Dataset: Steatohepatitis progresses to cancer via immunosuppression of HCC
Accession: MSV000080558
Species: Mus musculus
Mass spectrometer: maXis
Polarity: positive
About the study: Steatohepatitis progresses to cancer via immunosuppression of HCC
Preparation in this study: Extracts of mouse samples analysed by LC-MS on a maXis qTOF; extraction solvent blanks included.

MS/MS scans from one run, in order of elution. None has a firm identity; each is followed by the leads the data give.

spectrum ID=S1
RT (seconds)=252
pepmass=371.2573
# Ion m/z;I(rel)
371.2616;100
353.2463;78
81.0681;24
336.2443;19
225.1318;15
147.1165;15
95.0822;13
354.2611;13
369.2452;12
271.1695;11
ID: Tentative composition C24H35O3+.
Peaks:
  371.2616 = C24H35O3+ (precursor)
  353.2463 = C24H33O2+
  271.1695 = C18H23O2+
  147.1165 = C11H15+
  81.0681 = C6H9+

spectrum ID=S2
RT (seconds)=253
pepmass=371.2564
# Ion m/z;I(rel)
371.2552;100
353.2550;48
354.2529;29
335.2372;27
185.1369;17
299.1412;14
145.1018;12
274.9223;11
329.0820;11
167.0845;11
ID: Ion formula C24H35O3+; adduct and structure open. A better scan would help confirm this.

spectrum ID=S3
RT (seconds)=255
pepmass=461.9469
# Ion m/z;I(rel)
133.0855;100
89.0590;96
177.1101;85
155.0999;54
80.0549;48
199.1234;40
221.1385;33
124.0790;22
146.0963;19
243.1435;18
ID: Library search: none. No formula scored well. By mass alone: 89.0590 C4H9O2+. Often a marker: 89.0590 (polyethylene glycol unit); isomers are possible.

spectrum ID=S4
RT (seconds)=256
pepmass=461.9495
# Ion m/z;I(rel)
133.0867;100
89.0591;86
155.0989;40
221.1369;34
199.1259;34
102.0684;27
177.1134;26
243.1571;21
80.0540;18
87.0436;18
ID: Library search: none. No formula scored well. By mass alone: 89.0591 C4H9O2+, 87.0436 C4H7O2+. Often a marker: 89.0591 (polyethylene glycol unit); isomers are possible.

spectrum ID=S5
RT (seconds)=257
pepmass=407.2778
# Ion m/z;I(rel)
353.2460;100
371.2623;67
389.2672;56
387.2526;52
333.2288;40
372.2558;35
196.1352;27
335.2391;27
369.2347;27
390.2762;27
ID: Ion formula C24H39O5+; adduct and structure open. Some main peaks are unassigned, so the spectrum may be mixed.

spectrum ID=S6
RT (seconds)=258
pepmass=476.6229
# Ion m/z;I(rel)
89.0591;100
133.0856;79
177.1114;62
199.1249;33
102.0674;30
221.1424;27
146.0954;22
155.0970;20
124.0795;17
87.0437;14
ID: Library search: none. No formula scored well. By mass alone: 89.0591 C4H9O2+, 87.0437 C4H7O2+. Often a marker: 89.0591 (polyethylene glycol unit); isomers are possible.

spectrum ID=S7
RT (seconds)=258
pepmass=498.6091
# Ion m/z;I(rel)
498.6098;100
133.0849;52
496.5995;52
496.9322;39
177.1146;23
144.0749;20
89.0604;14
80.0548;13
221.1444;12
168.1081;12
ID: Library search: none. No formula scored well. By mass alone: 144.0749 C5H10N3O2+, 89.0604 C4H9O2+. Often a marker: 89.0604 (polyethylene glycol unit); isomers are possible.

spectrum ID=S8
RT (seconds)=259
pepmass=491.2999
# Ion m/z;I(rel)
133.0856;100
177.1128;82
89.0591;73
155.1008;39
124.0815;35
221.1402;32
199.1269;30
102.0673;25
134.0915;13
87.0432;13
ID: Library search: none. No formula scored well. By mass alone: 89.0591 C4H9O2+, 87.0432 C4H7O2+. Often a marker: 89.0591 (polyethylene glycol unit); isomers are possible.

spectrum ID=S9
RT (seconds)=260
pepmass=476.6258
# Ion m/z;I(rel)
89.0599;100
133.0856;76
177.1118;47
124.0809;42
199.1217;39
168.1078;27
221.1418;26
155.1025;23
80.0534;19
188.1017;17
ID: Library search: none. No formula scored well. By mass alone: 89.0599 C4H9O2+. Often a marker: 89.0599 (polyethylene glycol unit); isomers are possible.

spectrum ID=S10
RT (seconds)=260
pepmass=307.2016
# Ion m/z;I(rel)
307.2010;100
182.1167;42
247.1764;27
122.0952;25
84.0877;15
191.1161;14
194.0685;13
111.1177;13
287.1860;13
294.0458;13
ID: Tentative composition C17H27N2O3+. A better scan would help confirm this.

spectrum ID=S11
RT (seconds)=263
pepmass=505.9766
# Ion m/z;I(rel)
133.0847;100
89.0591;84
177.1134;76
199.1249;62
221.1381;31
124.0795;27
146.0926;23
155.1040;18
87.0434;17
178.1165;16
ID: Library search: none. No formula scored well. By mass alone: 89.0591 C4H9O2+, 87.0434 C4H7O2+. Often a marker: 89.0591 (polyethylene glycol unit); isomers are possible.

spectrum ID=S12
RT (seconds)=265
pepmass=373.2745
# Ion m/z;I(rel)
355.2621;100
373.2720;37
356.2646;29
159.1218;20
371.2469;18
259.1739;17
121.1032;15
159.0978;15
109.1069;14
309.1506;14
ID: Tentative composition C24H37O3+. Some main peaks are unassigned, so the spectrum may be mixed.

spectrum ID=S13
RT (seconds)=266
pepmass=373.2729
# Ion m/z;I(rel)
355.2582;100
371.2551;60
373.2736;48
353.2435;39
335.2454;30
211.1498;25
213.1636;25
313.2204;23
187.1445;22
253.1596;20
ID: Ion formula C24H37O3+; adduct and structure open. A better scan would help confirm this. Some main peaks are unassigned, so the spectrum may be mixed.

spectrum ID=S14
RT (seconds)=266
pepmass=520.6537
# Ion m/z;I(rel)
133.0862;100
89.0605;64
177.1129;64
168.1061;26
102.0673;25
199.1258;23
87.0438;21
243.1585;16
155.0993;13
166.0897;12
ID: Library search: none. No formula scored well. By mass alone: 89.0605 C4H9O2+, 87.0438 C4H7O2+. Often a marker: 89.0605 (polyethylene glycol unit); isomers are possible.

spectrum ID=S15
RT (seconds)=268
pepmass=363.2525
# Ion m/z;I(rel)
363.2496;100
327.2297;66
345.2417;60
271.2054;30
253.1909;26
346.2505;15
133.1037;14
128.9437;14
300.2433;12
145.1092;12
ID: Tentative composition C22H35O4+.
Peaks:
  363.2496 = C22H35O4+ (precursor)
  345.2417 = C22H33O3+
  327.2297 = C22H31O2+
  271.2054 = C19H27O+

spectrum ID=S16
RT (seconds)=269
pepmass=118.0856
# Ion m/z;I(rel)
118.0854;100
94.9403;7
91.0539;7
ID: Tentative composition C5H12NO2+. A better scan would help confirm this.

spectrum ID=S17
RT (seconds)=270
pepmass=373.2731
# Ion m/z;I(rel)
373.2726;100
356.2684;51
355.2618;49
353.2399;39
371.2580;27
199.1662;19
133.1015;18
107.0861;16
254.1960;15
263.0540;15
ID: Tentative composition C24H37O3+.

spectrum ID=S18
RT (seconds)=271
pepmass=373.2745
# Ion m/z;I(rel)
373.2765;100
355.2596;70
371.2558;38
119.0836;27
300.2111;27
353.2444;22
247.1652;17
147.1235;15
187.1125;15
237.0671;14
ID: Tentative composition C24H37O3+.

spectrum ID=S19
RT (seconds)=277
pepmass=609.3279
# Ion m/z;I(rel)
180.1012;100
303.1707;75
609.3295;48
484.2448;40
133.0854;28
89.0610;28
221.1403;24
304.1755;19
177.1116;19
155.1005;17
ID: Likely formula C33H44N4O7 ([M+H]+, ion C33H45N4O7+). A better scan would help confirm this.
Structure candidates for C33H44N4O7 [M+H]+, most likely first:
  CCC1=C(C)C(Cc2[nH]c(Cc3[nH]c(CC4NC(=O)C(C)=C4CCO)c(C)c3CCC(=O)O)c(CCC(=O)O)c2C)NC1=O (25%)
  CC=C1C(=O)NC(Cc2[nH]c(Cc3[nH]c(=CC4NC(=O)C(C)C4CC)c(=CO)c3CCC(=O)O)c(CCC(=O)O)c2C)C1C (3%)
  CCC1C(=O)NC(Cc2[nH]c(Cc3[nH]c(C=C4NC(=O)C(C)C4CC)c(C)c3CCC(=O)O)c(CCC(=O)O)c2C)C1=CO (3%)
  other (69%)
Peaks:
  609.3295 = C33H45N4O7+ (precursor)
  180.1012 = C10H14NO2+

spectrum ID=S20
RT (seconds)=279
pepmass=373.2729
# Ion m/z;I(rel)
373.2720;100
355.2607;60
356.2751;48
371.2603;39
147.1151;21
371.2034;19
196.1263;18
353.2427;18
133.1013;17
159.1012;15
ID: Tentative composition C24H37O3+.

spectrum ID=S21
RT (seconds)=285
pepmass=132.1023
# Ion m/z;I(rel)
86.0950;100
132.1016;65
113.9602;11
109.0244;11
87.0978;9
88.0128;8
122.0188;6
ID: Tentatively Leucine, CC(C)CC(N)C(=O)O or a related isomer (C6H13NO2, [M+H]+).
Structure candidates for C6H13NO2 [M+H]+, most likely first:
  Leucine, CC(C)CC(N)C(=O)O (61%)
  Isoleucine, CCC(C)C(N)C(=O)O (7%)
  other (32%)
Peaks:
  132.1016 = C6H14NO2+ (precursor)
  86.0950 = C5H12N+

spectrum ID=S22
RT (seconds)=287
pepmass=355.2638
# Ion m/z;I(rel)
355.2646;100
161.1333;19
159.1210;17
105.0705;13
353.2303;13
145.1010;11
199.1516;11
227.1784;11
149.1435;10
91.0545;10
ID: Tentative composition C24H35O2+.

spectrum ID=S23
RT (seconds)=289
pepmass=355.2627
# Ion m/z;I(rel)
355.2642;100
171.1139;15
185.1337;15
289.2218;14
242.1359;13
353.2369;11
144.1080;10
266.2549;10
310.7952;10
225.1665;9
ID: Ion formula C24H35O2+; adduct and structure open. A better scan would help confirm this.

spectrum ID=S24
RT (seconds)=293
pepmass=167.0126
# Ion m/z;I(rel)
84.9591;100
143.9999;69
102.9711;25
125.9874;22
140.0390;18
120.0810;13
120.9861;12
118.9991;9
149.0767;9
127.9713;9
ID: Likely inorganic or metal-containing ion.

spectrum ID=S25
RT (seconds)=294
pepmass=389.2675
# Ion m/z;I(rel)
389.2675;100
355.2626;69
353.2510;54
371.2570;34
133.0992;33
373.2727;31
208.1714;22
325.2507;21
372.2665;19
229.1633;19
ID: Tentative composition C24H37O4+. Some main peaks are unassigned, so the spectrum may be mixed.

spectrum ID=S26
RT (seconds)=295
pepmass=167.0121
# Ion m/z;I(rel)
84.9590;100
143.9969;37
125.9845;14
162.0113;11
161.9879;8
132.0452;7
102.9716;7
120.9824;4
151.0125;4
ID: Likely inorganic or metal-containing ion.

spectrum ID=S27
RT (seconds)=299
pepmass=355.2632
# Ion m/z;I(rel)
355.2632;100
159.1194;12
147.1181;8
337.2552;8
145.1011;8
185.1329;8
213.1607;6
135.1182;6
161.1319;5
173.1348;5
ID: Ion formula C24H35O2+; adduct and structure open.

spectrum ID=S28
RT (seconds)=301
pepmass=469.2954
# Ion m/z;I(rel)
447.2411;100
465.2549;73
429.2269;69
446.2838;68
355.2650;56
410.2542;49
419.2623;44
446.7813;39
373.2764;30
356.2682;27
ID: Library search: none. No formula scored well.

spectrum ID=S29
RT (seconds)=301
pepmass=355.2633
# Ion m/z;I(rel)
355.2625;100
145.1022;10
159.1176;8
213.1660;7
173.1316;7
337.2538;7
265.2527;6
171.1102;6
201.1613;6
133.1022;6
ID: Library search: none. No formula scored well. Neutral losses: H2O to 337.2538.

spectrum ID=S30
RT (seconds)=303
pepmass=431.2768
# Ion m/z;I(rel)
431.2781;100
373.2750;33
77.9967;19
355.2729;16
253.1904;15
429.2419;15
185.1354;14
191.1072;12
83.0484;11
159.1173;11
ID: Tentative composition C24H40NaO5+. A better scan would help confirm this.
